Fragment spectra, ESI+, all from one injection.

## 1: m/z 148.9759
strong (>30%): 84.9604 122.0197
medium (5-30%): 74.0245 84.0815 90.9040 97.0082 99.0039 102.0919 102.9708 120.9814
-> Likely inorganic or metal-containing ion. Estimated probability 0.80. RT = 1.1 min

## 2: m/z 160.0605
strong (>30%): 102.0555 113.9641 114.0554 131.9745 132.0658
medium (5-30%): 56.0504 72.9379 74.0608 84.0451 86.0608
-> Composition C6H10NO4+; not identified further. Likely class: Carboxylic acids and derivatives. Estimated probability 0.99. RT = 1.1 min.
Possible structures (probability): N-(2-hydroxyethyl)iminodiacetic acid, O=C(O)CN(CCO)CC(=O)O as [M+H-H2O]+: 0.30; 2-(2-oxomorpholin-4-yl)acetic acid, O=C(O)CN1CCOC(=O)C1 as [M+H]+: 0.17; 4-(2-hydroxyethyl)morpholine-2,5-dione, O=C1CN(CCO)C(=O)CO1 as [M+H]+: 0.04; not listed: 0.49
Annotated peaks: 56.0504: C3H6N+; 74.0608: C3H8NO+ (C3H2O3 lost); 84.0451: C4H6NO+ (C2H4O3 lost); 86.0608: C4H8NO+ (C2H2O3 lost); 102.0555: C4H8NO2+ (C2H2O2 lost); 114.0554: C5H8NO2+ (CH2O2 lost); 132.0658: C5H10NO3+ (CO lost)

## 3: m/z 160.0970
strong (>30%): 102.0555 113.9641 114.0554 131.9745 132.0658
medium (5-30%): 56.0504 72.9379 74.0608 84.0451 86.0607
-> Composition C7H14NO3+; not identified further. Estimated probability 0.96. RT = 1.2 min.
Annotated peaks: 56.0504: C3H6N+; 74.0608: C3H8NO+ (C4H6O2 lost); 84.0451: C4H6NO+ (C3H8O2 lost); 86.0607: C4H8NO+ (C3H6O2 lost); 102.0555: C4H8NO2+ (C3H6O lost); 114.0554: C5H8NO2+ (C2H6O lost); 132.0658: C5H10NO3+ (C2H4 lost)

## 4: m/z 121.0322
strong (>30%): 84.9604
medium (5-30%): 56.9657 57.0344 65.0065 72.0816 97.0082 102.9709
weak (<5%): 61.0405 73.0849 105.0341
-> Fragments with one fitting formula: 57.0344 C3H5O+. No formula scored well. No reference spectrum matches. RT = 1.2 min

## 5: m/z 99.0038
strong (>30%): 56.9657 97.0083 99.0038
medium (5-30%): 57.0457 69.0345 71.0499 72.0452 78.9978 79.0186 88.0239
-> Precursor loses HF to 78.9978. No formula scored well. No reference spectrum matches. RT = 1.2 min

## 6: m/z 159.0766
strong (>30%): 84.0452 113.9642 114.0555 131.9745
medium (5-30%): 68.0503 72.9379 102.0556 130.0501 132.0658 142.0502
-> Composition C6H11N2O3+; not identified further. Estimated probability 0.97. RT = 1.2 min.
Annotated peaks: 68.0503: C4H6N+ (C2H5NO3 lost); 84.0452: C4H6NO+ (C2H5NO2 lost); 102.0556: C4H8NO2+ (C2H3NO lost); 114.0555: C5H8NO2+ (CH3NO lost); 130.0501: C5H8NO3+ (CH3N lost); 132.0658: C5H10NO3+ (HCN lost); 142.0502: C6H8NO3+ (NH3 lost)

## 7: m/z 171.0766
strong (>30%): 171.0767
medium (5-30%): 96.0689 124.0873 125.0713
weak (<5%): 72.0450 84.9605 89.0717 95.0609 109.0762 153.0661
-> Tentatively 1-methyl-5-imidazolelactic acid, Cn1cncc1CC(O)C(=O)O (C7H10N2O3, [M+H]+). Likely class: Azoles. Estimated probability 0.52. RT = 1.2 min.
Possible structures for C7H10N2O3 [M+H]+ (probability): 1-methyl-5-imidazolelactic acid, Cn1cncc1CC(O)C(=O)O: 0.52; 2-hydroxy-3-(1-methylimidazol-4-yl)propanoic acid, Cn1cnc(CC(O)C(=O)O)c1: 0.07; not listed: 0.41
Annotated peaks: 72.0450: C3H6NO+ (C4H5NO2 lost); 89.0717: C3H9N2O+ (C4H2O2 lost); 95.0609: C5H7N2+ (C2H4O3 lost); 109.0762: C6H9N2+ (CH2O3 lost); 125.0713: C6H9N2O+ (CH2O2 lost); 153.0661: C7H9N2O2+ (H2O lost); 171.0767: C7H11N2O3+ (precursor)

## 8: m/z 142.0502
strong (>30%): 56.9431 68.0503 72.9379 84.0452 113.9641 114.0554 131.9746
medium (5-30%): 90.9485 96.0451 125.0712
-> Composition C6H8NO3+; not identified further. Another ion of the same compound would help confirm this. Some main peaks are unassigned, so the spectrum may be mixed. RT = 1.2 min

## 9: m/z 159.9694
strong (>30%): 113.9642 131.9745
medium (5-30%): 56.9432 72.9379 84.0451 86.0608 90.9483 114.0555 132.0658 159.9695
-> Likely inorganic or metal-containing ion. Estimated probability 0.80. RT = 1.2 min

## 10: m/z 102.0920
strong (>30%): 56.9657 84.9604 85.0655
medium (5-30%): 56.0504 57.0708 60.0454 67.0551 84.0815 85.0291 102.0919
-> Ion formula probably C5H12NO+. Another ion of the same compound would help confirm this. Some main peaks are unassigned, so the spectrum may be mixed. RT = 1.2 min

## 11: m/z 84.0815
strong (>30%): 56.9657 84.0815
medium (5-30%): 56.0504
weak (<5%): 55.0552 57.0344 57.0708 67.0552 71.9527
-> Likely formula C5H9N ([M+H]+, ion C5H10N+). RT = 1.2 min

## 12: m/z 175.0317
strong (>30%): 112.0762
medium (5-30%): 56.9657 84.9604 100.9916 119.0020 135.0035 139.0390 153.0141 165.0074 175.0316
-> No formula scored well. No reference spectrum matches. RT = 1.2 min

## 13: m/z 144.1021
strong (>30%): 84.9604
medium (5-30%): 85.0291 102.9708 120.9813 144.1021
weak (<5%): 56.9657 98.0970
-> Ion formula probably C7H14NO2+. Some main peaks are unassigned, so the spectrum may be mixed. RT = 1.2 min

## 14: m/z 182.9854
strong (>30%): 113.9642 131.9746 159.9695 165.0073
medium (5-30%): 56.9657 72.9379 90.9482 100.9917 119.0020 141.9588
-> Likely inorganic or metal-containing ion. Estimated probability 0.80. RT = 1.2 min

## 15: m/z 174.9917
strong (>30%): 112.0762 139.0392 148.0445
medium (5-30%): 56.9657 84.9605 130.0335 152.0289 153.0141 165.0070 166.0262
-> No formula scored well. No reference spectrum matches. RT = 1.3 min

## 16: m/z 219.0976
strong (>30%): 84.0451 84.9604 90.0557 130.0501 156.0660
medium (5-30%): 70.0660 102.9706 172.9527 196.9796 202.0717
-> Tentatively CC(NC(=O)CCC(N)C(=O)O)C(=O)O (C8H14N2O5, [M+H]+). Likely class: Carboxylic acids and derivatives. Estimated probability 0.62. RT = 1.3 min.
Possible structures for C8H14N2O5 [M+H]+ (probability): CC(NC(=O)CCC(N)C(=O)O)C(=O)O: 0.62; not listed: 0.38
Annotated peaks: 70.0660: C4H8N+; 84.0451: C4H6NO+; 90.0557: C3H8NO2+; 130.0501: C5H8NO3+ (C3H7NO2 lost); 156.0660: C7H10NO3+ (CH5NO2 lost); 202.0717: C8H12NO5+ (NH3 lost)

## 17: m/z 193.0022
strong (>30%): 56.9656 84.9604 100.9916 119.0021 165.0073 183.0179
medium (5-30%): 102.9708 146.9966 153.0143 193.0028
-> Reads as calcium adduct ion (CaC4H9O6+). Estimated probability 0.97. RT = 1.3 min

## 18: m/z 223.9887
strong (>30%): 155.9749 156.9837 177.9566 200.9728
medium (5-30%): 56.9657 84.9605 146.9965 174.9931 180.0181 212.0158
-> Likely inorganic or metal-containing ion. Estimated probability 0.80. RT = 1.3 min

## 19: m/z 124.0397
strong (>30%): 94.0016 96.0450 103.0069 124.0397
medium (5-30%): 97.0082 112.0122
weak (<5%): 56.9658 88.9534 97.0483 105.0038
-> Composition C6H6NO2+; not identified further. RT = 1.3 min

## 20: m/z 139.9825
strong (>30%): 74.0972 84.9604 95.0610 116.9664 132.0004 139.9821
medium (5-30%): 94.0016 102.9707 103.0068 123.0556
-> Likely inorganic or metal-containing ion. This scan alone may not settle the call. Estimated probability 0.78. RT = 1.3 min

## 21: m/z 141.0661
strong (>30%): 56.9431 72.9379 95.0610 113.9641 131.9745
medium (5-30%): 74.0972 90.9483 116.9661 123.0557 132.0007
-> Ion formula probably C6H9N2O2+. Some main peaks are unassigned, so the spectrum may be mixed. RT = 1.3 min

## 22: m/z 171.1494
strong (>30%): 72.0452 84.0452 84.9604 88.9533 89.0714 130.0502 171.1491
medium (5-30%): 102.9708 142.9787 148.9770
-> Ion formula probably C9H19N2O+. Some main peaks are unassigned, so the spectrum may be mixed. RT = 1.3 min

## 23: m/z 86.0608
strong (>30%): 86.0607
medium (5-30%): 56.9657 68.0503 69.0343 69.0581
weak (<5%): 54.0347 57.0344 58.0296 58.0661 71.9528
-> Likely formula C4H7NO ([M+H]+, ion C4H8NO+). Estimated probability 0.96. RT = 1.3 min.
Annotated peaks: 54.0347: C3H4N+ (CH4O lost); 57.0344: C3H5O+ (CH3N lost); 58.0296: C2H4NO+ (C2H4 lost); 58.0661: C3H8N+ (CO lost); 68.0503: C4H6N+ (H2O lost); 69.0343: C4H5O+ (NH3 lost); 86.0607: C4H8NO+ (precursor)

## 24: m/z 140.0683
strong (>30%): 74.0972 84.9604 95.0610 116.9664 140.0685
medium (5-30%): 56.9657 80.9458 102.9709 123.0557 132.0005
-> Composition C5H11NNaO2+; not identified further. Another ion of the same compound would help confirm this. Some main peaks are unassigned, so the spectrum may be mixed. RT = 1.3 min

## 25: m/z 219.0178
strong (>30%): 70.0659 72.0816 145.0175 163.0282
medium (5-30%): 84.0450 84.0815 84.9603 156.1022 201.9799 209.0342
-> Precursor loses C2H2O3 to 145.0175. Fragments with one fitting formula: 84.0450 C4H6NO+, 70.0659 C4H8N+. Often a marker: 84.0450 (glutamate or glutamine fragment), 70.0659 (proline immonium); isomers are possible. No formula scored well. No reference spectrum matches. RT = 1.3 min

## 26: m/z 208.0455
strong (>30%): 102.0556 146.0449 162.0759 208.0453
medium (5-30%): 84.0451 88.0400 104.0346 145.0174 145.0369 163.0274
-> Ion formula probably C6H10NO7+. Estimated probability 0.55. RT = 1.3 min.
Annotated peaks: 84.0451: C4H6NO+; 88.0400: C3H6NO2+; 102.0556: C4H8NO2+; 104.0346: C3H6NO3+; 146.0449: C5H8NO4+ (CH2O3 lost); 208.0453: C6H10NO7+ (precursor)

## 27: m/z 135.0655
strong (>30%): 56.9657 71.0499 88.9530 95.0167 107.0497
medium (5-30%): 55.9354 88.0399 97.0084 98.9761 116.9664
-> Likely formula C5H10O4 ([M+H]+, ion C5H11O4+). Some main peaks are unassigned, so the spectrum may be mixed. RT = 1.3 min

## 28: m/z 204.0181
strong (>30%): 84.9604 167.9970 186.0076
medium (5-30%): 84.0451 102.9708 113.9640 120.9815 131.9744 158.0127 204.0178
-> Reads as calcium adduct ion (CaC5H10NO5+). Estimated probability 0.71. RT = 1.3 min

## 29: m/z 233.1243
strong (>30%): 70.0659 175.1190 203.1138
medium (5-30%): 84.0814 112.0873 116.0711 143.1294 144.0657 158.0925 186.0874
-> Ion formula probably C8H17N4O4+. Likely class: Carboxylic acids and derivatives. Estimated probability 0.53. RT = 1.4 min.
Annotated peaks: 70.0659: C4H8N+; 84.0814: C5H10N+; 112.0873: C5H10N3+; 116.0711: C5H10NO2+; 143.1294: C6H15N4+ (C2H2O4 lost); 144.0657: C6H10NO3+ (C2H7N3O lost); 158.0925: C6H12N3O2+ (C2H5NO2 lost); 175.1190: C6H15N4O2+ (C2H2O2 lost); 186.0874: C7H12N3O3+ (CH5NO lost); 203.1138: C7H15N4O3+ (CH2O lost)

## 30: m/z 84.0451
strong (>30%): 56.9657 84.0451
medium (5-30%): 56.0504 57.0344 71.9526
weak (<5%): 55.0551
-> Composition C4H6NO+; not identified further. Another ion of the same compound would help confirm this. RT = 1.4 min

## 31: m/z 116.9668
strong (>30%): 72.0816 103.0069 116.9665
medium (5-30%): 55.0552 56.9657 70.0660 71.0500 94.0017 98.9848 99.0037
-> No formula scored well. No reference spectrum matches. RT = 1.4 min

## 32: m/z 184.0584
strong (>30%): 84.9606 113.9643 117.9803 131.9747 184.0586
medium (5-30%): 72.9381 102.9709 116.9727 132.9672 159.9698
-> Ion formula probably C6H11NNaO4+. Another ion of the same compound would help confirm this. Some main peaks are unassigned, so the spectrum may be mixed. RT = 1.4 min

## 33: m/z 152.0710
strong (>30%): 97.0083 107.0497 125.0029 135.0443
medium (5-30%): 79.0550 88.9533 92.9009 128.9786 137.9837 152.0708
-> Likely formula C8H9NO2 ([M+H]+, ion C8H10NO2+). RT = 1.4 min

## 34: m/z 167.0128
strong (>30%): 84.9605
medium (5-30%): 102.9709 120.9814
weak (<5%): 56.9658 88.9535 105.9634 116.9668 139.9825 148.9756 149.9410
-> Likely inorganic or metal-containing ion. Estimated probability 0.80. RT = 1.5 min

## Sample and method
Species: Equus caballus
Study design: Plasma from Arabian horses with equine metabolic syndrome (obesity, hyperinsulinemia) and matched controls was profiled by untargeted LC-MS to find metabolic markers. Groups are control, EMS and EMS treated.
Health: equine metabolic syndrome (EMS treated group)
Method: dd-MS2 acquisition
Material: blood plasma
Data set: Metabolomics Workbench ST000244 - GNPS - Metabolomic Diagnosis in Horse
